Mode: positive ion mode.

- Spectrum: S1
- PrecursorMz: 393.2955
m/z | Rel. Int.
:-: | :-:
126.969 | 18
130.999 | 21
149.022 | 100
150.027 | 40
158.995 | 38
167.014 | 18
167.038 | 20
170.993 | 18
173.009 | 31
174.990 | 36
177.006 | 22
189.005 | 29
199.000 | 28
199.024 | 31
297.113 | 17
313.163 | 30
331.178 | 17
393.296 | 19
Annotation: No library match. No confident formula. Eluted at 11.1 min.

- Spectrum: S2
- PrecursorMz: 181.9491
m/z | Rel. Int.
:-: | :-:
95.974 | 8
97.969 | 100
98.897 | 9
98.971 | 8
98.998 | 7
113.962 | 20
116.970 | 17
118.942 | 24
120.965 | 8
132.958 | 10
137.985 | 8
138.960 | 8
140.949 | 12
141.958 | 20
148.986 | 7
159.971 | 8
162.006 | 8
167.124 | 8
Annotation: Reads as inorganic or metal-containing ion. A better scan would help confirm this. Eluted at 11.9 min.

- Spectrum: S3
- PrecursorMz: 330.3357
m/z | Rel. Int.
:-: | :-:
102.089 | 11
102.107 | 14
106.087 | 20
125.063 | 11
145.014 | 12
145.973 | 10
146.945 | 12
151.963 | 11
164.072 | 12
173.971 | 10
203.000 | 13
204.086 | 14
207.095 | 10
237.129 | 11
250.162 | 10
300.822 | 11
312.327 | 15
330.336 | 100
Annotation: Ion formula probably C20H44NO2+. Eluted at 18.3 min.

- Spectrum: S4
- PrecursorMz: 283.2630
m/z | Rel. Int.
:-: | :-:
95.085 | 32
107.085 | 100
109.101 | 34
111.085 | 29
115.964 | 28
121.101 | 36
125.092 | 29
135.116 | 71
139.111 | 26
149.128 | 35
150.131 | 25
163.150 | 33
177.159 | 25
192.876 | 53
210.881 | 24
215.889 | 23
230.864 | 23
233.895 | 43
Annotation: Composition C18H35O2+; not identified further. Some main peaks are unassigned, so the spectrum may be mixed. Eluted at 18.7 min.

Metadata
Sample origin: Homo sapiens
Mass spectrometer: maXis
Study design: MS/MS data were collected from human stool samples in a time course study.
Method: maXis instrument, MS/MS
Material: stool
Dataset: Human Stool Study from Human Stool
Repository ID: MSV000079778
